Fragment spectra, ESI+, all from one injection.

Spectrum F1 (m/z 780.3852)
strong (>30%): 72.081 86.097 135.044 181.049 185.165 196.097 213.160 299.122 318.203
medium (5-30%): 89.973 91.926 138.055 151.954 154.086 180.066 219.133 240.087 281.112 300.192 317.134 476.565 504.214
Small ions: 86.097 C5H12N+, 72.081 C4H10N+. Possible markers: 86.097 (leucine or isoleucine immonium). No confident formula. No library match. Eluted at 83 s.

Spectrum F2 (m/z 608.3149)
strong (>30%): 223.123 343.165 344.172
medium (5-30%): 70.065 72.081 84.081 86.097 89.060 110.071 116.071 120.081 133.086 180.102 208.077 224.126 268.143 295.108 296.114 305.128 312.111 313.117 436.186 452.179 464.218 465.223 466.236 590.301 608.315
Small ions: 120.081 C8H10N+, 116.071 C5H10NO2+, 89.060 C4H9O2+, 86.097 C5H12N+, 84.081 C5H10N+, 72.081 C4H10N+, 70.065 C4H8N+. Possible markers: 86.097 (leucine or isoleucine immonium), 70.065 (proline immonium). Tentative formulas, best first: C30H46N3O10+ (96% of fragment height). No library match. Eluted at 176 s.

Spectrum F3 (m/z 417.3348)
strong (>30%): 230.121 285.184 381.316 [C27H41O+] 399.326 [C27H43O2+]
medium (5-30%): 81.070 [C6H9+] 93.070 [C7H9+] 95.085 [C7H11+] 105.070 [C8H9+] 107.086 [C8H11+] 109.101 [C8H13+] 119.086 [C9H11+] 121.101 123.117 [C9H15+] 131.085 [C10H11+] 132.011 133.101 135.117 [C10H15+] 145.101 147.117 [C11H15+] 159.117 [C12H15+] 161.133 [C12H17+] 173.132 [C13H17+] 187.079 231.124 255.211 [C19H27+] 382.317 400.331 417.337 [C27H45O3+ (precursor)]
The ion is C27H45O3+. Confidence 1.00. Eluted at 232 s.

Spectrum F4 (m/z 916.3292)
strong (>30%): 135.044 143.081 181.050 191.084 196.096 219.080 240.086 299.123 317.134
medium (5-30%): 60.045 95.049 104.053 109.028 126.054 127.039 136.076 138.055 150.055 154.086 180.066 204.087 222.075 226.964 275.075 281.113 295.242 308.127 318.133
Small ions: 136.076 C8H10NO+, 60.045 C2H6NO+. No confident formula. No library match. Eluted at 40 s.

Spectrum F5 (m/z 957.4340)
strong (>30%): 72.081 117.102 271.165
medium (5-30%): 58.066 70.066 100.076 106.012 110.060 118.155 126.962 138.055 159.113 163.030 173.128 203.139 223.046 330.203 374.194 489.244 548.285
Small ions: 117.102 C5H13N2O+, 72.081 C4H10N+, 70.066 C4H8N+, 58.066 C3H8N+. No confident formula. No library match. Eluted at 110 s.

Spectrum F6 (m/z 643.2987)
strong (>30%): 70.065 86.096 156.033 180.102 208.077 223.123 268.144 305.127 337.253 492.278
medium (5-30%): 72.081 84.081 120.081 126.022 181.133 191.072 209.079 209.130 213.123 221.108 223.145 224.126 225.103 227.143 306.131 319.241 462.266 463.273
Small ions: 120.081 C8H10N+, 86.096 C5H12N+, 84.081 C5H10N+, 72.081 C4H10N+, 70.065 C4H8N+. Possible markers: 86.096 (leucine or isoleucine immonium), 84.081 (lysine or pipecolate immonium), 70.065 (proline immonium). No confident formula. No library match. Eluted at 182 s.

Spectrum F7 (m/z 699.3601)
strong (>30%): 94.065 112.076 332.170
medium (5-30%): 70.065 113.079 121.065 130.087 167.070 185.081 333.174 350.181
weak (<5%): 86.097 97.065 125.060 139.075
Small ions: 94.065 C6H8N+, 70.065 C4H8N+. No confident formula. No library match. Eluted at 128 s.

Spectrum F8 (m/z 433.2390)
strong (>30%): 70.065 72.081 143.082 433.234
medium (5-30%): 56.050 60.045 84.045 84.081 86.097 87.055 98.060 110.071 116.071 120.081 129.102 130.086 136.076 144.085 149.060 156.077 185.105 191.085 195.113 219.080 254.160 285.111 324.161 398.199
Small ions: 120.081 C8H10N+, 116.071 C5H10NO2+, 87.055 C3H7N2O+, 86.097 C5H12N+, 84.081 C5H10N+, 84.045 C4H6NO+, 72.081 C4H10N+, 70.065 C4H8N+, 60.045 C2H6NO+, 56.050 C3H6N+. Possible markers: 86.097 (leucine or isoleucine immonium), 84.081 (lysine or pipecolate immonium), 70.065 (proline immonium). Tentative formulas, best first: C17H33N6O7+ (97% of fragment height). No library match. Eluted at 114 s.

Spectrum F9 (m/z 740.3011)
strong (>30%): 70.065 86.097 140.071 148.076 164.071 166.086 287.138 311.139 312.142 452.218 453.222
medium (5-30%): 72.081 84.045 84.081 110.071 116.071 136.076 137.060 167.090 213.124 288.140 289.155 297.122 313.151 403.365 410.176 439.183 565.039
Small ions: 116.071 C5H10NO2+, 86.097 C5H12N+, 84.081 C5H10N+, 84.045 C4H6NO+, 72.081 C4H10N+, 70.065 C4H8N+. Possible markers: 86.097 (leucine or isoleucine immonium), 84.081 (lysine or pipecolate immonium), 70.065 (proline immonium). No confident formula. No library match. Eluted at 147 s.

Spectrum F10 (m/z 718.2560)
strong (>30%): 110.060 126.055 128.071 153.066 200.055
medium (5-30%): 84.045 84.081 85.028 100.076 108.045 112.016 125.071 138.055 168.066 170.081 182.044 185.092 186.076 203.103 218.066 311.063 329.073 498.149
Small ions: 85.028 C4H5O2+, 84.081 C5H10N+, 84.045 C4H6NO+. No confident formula. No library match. Eluted at 22 s.

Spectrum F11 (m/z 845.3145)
strong (>30%): 84.081 [C5H10N+] 129.102 [C6H13N2O+]
medium (5-30%): 116.071 [C5H10NO2+] 138.055 195.112 226.266 245.130 [C12H22O3P+] 290.171 [C12H24N3O5+] 328.077 425.076 562.275
weak (<5%): 158.093
Ion formula probably C31H54N6O19P+. Confidence 0.57. Eluted at 58 s.
Candidates for C31H53N6O19P [M+H]+, with the chance of each: 6% CC(=O)NC1C(O)OC(COP(=O)(O)O)C(O)C1OC(C)C(=O)NC(C)C(=O)NC(CCC(=O)NC(CCCCN)C(=O)NC(C)C(=O)OC(C)C(=O)O)C(=O)O (in silico) | 4% CC(=O)NC1C(OP(=O)(O)O)OC(CO)C(O)C1OC(C)C(=O)NC(C)C(=O)NC(CCC(=O)NC(CCCCN)C(=O)NC(C)C(=O)OC(C)C(=O)O)C(=O)O (in silico) | 90% not listed

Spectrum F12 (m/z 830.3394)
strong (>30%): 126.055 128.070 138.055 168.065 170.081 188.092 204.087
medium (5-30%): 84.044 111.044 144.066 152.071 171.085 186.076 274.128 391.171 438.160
Small ions: 152.071 C8H10NO2+, 144.066 C6H10NO3+, 84.044 C4H6NO+. No confident formula. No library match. Eluted at 32 s.

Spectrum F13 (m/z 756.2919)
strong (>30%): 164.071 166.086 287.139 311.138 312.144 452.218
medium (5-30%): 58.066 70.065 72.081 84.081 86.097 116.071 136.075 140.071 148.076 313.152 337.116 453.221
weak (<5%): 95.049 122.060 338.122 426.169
Small ions: 116.071 C5H10NO2+, 86.097 C5H12N+, 84.081 C5H10N+, 72.081 C4H10N+, 70.065 C4H8N+, 58.066 C3H8N+. Possible markers: 70.065 (proline immonium). No confident formula. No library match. Eluted at 131 s.

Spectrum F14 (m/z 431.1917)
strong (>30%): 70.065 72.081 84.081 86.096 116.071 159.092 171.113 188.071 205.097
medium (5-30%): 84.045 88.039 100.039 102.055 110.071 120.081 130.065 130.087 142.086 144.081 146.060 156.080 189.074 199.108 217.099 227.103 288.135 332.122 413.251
Small ions: 144.081 C10H10N+, 130.065 C9H8N+, 120.081 C8H10N+, 116.071 C5H10NO2+, 102.055 C4H8NO2+, 100.039 C4H6NO2+, 88.039 C3H6NO2+, 86.096 C5H12N+, 84.081 C5H10N+, 84.045 C4H6NO+, 72.081 C4H10N+, 70.065 C4H8N+. Possible markers: 120.081 (phenylalanine immonium), 86.096 (leucine or isoleucine immonium), 84.081 (lysine or pipecolate immonium). Tentative formulas, best first: C21H27N4O6+ (97% of fragment height). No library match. Eluted at 146 s.

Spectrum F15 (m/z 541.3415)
strong (>30%): 100.076 [C5H10NO+] 171.149 [C9H19N2O+] 206.118 [C12H16NO2+] 541.340 [C30H45N4O5+ (precursor)]
medium (5-30%): 70.065 [C4H8N+] 72.081 [C4H10N+] 84.081 [C5H10N+] 86.097 [C5H12N+] 107.049 [C7H7O+] 110.071 [C5H8N3+] 112.112 [C7H14N+] 116.070 [C5H10NO2+] 205.134 [C12H17N2O+] 257.089 [C9H13N4O5+] 277.191 [C16H25N2O2+]
weak (<5%): 101.079 140.069 156.077 [C6H10N3O2+] 220.133 [C13H18NO2+] 393.288
Ion formula probably C30H45N4O5+. Confidence 0.68. Eluted at 144 s.
Candidates for C30H44N4O5 [M+H]+, with the chance of each: 11% CC(=O)NCCCNCCCCN(CCCNC(=O)CCc1ccc(O)cc1)C(=O)CCc1ccc(O)cc1 (in silico) | 89% not listed

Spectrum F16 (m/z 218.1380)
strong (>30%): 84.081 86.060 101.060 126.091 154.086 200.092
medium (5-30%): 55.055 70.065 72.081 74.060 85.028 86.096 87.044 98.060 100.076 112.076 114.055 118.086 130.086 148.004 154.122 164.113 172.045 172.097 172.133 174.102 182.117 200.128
Neutral losses: 2 H2O to 182.117, C2H6O to 172.097, C5H8O4 to 86.096, C6H10O4 to 72.081. Small ions: 118.086 C5H12NO2+, 114.055 C5H8NO2+, 87.044 C4H7O2+, 86.096 C5H12N+, 86.060 C4H8NO+, 85.028 C4H5O2+, 84.081 C5H10N+, 74.060 C3H8NO+, 72.081 C4H10N+, 70.065 C4H8N+, 55.055 C4H7+. Possible markers: 84.081 (lysine or pipecolate immonium), 70.065 (proline immonium). No confident formula. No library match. Eluted at 27 s.

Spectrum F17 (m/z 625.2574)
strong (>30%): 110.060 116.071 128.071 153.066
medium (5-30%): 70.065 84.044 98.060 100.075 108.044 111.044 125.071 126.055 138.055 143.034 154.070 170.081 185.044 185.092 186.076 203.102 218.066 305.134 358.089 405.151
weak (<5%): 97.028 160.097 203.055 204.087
Small ions: 116.071 C5H10NO2+, 84.044 C4H6NO+, 70.065 C4H8N+. No confident formula. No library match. Eluted at 21 s.

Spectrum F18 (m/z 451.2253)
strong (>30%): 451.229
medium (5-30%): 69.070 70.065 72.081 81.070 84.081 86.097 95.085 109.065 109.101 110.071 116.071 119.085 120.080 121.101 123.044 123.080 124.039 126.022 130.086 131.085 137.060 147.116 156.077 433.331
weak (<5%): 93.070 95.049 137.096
Small ions: 147.116 C11H15+, 131.085 C10H11+, 120.080 C8H10N+, 119.085 C9H11+, 116.071 C5H10NO2+, 109.101 C8H13+, 95.085 C7H11+, 93.070 C7H9+, 86.097 C5H12N+, 84.081 C5H10N+, 81.070 C6H9+, 72.081 C4H10N+, 70.065 C4H8N+, 69.070 C5H9+. Possible markers: 120.080 (phenylalanine immonium), 86.097 (leucine or isoleucine immonium), 84.081 (lysine or pipecolate immonium). No confident formula. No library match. Eluted at 161 s.

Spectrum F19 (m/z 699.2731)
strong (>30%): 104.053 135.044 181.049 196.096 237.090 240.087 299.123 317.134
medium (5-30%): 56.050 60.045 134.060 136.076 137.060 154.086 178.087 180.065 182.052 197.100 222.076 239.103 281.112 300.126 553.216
Neutral losses: C6H10O4 to 553.216. Small ions: 60.045 C2H6NO+, 56.050 C3H6N+. No confident formula. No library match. Eluted at 27 s.

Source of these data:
Source: Mus musculus
Acquired on: Q Exactive
Preparation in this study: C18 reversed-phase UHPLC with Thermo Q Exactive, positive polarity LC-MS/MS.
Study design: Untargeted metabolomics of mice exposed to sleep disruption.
Treatment: sleep disruption (group not specified)
Method: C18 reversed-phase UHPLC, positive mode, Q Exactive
Strain: C57BL/6N
Study: ONR MouseStudy
MassIVE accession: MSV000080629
